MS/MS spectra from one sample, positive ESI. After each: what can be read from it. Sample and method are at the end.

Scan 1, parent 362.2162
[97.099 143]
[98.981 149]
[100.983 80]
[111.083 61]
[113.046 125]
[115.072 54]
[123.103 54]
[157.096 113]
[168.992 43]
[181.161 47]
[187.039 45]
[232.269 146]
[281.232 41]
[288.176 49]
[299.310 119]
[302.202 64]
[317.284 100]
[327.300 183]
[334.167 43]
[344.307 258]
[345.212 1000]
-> The ion is C17H32NO7+. A better scan would help confirm this. Elutes at 136 s.

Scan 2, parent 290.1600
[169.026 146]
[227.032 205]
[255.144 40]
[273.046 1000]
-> The ion is C13H24NO6+. A better scan would help confirm this. Some main peaks are unassigned, so the spectrum may be mixed. Elutes at 137 s.

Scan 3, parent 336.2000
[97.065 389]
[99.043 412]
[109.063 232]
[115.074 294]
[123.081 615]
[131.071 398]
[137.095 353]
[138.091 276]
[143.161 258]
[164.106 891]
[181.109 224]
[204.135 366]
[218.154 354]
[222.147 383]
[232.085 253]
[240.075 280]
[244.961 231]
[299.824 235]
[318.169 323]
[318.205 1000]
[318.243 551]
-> Tentative composition C15H30NO7+. Another ion of the same compound would help confirm this. Elutes at 144 s.
Annotated peaks: 218.154: C14H20NO+ | 181.109: C10H15NO2+• | 164.106: C10H14NO+ | 138.091: C8H12NO+ | 137.095: C9H13O+ | 131.071: C6H11O3+ | 123.081: C8H11O+ | 99.043: C5H7O2+ | 97.065: C6H9O+

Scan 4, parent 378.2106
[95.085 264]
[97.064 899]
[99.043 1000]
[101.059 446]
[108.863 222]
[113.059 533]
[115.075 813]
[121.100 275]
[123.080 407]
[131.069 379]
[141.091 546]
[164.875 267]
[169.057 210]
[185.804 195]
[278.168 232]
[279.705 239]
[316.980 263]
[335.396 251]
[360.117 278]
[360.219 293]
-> Small ions: 95.085 C7H11+. Ranked ion formulas (unconfirmed): C17H32NO8+ (63% of fragment height). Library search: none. Elutes at 145 s.

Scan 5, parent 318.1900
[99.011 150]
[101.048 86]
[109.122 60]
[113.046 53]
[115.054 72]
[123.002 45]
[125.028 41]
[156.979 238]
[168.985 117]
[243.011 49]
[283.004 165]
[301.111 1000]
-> The ion is C15H28NO6+. A better scan would help confirm this. Some main peaks are unassigned, so the spectrum may be mixed. Elutes at 155 s.

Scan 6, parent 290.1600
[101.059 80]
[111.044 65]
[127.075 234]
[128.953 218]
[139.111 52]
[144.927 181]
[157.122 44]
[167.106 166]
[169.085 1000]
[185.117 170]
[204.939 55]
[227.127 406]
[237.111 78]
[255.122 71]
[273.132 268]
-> C13H24NO6+; most likely C13H20O6 as [M+NH4]+. No structure assigned. Elutes at 162 s.
Annotated peaks: 273.132: C13H21O6+ (loss of NH3) | 255.122: C13H19O5+ (loss of H2O + NH3) | 237.111: C13H17O4+ (loss of 2 H2O + NH3) | 227.127: C12H19O4+ (loss of CH5NO2) | 185.117: C10H17O3+ | 169.085: C9H13O3+ | 167.106: C10H15O2+ | 157.122: C9H17O2+ | 139.111: C9H15O+ | 127.075: C7H11O2+ | 111.044: C6H7O2+ | 101.059: C5H9O2+
Structure candidates for C13H20O6 [M+NH4]+, most likely first: 6,8-dioxotridecanedioic acid, O=C(O)CCCCC(=O)CC(=O)CCCCC(=O)O: 5% | CCC1CC(=O)OC(C)CC(=O)OC(C)CC(=O)O1: 3% | CC(C)(CC(=O)CC(=O)CC(C)(C)C(=O)O)C(=O)O (in silico): 3% | none of these: 89%

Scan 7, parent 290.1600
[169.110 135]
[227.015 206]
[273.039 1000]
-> The ion is C13H24NO6+. A better scan would help confirm this. Some main peaks are unassigned, so the spectrum may be mixed. Elutes at 163 s.

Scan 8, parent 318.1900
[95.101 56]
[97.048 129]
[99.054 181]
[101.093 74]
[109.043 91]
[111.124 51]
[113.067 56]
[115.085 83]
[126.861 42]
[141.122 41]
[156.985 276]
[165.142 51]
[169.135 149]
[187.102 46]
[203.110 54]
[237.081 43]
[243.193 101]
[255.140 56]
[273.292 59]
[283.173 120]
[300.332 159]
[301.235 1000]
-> The ion is C15H28NO6+. A better scan would help confirm this. Some main peaks are unassigned, so the spectrum may be mixed. Elutes at 167 s.

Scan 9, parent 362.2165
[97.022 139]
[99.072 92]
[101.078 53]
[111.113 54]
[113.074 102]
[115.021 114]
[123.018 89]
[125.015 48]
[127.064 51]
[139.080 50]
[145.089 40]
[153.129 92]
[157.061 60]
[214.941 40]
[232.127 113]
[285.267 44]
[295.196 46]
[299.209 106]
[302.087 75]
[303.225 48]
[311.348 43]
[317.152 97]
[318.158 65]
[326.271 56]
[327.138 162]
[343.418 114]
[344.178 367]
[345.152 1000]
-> The ion is C17H32NO7+. A better scan would help confirm this. Some main peaks are unassigned, so the spectrum may be mixed. Elutes at 168 s.

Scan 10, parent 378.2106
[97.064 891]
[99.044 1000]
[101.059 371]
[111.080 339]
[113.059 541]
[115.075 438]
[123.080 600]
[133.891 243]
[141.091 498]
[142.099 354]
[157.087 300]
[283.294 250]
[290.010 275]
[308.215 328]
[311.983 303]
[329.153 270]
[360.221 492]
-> Small ions: 157.087 C8H13O3+. Ranked ion formulas (unconfirmed): C17H32NO8+ (65% of fragment height); C21H32NO3S+ (70% of fragment height). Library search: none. Elutes at 171 s.

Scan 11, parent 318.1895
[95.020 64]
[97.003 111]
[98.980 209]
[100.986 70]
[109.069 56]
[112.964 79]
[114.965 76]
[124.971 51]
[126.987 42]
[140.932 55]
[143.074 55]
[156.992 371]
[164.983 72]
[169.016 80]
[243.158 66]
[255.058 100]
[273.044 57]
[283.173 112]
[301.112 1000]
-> The ion is C15H28NO6+. A better scan would help confirm this. Some main peaks are unassigned, so the spectrum may be mixed. Elutes at 180 s.

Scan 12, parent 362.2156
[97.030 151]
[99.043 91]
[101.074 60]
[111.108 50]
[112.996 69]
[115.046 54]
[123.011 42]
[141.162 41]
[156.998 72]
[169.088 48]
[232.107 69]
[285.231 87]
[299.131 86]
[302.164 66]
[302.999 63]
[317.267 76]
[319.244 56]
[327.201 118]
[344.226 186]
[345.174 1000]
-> The ion is C17H32NO7+. A better scan would help confirm this. Some main peaks are unassigned, so the spectrum may be mixed. Elutes at 181 s.

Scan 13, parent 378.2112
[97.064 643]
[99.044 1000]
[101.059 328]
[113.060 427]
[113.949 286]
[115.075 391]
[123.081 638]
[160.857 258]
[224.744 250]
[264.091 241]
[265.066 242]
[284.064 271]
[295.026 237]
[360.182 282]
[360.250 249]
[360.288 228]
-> Tentative composition C17H32NO8+. Elutes at 183 s.
Annotated peaks: 123.081: C8H11O+ | 115.075: C6H11O2+ | 113.060: C6H9O2+ | 101.059: C5H9O2+ | 99.044: C5H7O2+ | 97.064: C6H9O+

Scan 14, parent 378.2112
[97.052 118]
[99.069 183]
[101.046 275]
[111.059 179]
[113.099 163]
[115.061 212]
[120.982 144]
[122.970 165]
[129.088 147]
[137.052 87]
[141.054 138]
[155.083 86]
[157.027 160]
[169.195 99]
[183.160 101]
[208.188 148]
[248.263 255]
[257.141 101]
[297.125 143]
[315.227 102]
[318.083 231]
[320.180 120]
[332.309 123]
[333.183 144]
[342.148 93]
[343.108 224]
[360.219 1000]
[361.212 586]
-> Small ions: 169.195 C12H25+. Formula: undetermined. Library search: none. Elutes at 185 s.

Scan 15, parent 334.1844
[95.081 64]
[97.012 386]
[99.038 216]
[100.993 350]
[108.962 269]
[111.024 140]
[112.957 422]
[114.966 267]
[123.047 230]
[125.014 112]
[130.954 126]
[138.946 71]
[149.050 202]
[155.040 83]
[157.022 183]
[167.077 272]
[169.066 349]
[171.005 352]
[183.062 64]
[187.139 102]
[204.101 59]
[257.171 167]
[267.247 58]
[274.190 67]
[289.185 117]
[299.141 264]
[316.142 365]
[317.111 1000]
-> Tentative composition C15H28NO7+. A better scan would help confirm this. Some main peaks are unassigned, so the spectrum may be mixed. Elutes at 191 s.

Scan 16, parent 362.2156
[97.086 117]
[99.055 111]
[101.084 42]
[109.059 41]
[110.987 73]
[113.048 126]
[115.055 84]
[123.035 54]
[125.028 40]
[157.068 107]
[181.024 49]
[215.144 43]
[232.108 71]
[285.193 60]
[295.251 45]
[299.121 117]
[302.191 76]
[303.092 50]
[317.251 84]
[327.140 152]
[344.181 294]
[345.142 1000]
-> The ion is C17H32NO7+. A better scan would help confirm this. Some main peaks are unassigned, so the spectrum may be mixed. Elutes at 193 s.

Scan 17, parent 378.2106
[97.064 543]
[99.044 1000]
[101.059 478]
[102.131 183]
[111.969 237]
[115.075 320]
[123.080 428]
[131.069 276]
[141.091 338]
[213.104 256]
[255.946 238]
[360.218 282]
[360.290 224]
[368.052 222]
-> Tentative composition C17H32NO8+. A better scan would help confirm this. Elutes at 196 s.
Annotated peaks: 141.091: C8H13O2+ | 131.069: C6H11O3+ | 123.080: C8H11O+ | 115.075: C6H11O2+ | 101.059: C5H9O2+ | 99.044: C5H7O2+ | 97.064: C6H9O+

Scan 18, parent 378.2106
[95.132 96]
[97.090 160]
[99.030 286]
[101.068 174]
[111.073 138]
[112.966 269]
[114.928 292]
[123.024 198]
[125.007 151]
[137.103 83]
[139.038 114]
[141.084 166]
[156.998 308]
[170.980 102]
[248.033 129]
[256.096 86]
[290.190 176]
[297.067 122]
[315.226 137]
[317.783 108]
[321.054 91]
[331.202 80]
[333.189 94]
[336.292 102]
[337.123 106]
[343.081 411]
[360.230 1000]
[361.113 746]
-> Tentative composition C17H32NO8+. A better scan would help confirm this. Some main peaks are unassigned, so the spectrum may be mixed. Elutes at 197 s.

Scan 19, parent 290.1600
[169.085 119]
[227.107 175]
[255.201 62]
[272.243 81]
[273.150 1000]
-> The ion is C13H24NO6+. A better scan would help confirm this. Some main peaks are unassigned, so the spectrum may be mixed. Elutes at 200 s.

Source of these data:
Acquired on: LTQ Velos ETD
Run type: blank
Method: LC-MS/MS lipidomics, positive mode
Data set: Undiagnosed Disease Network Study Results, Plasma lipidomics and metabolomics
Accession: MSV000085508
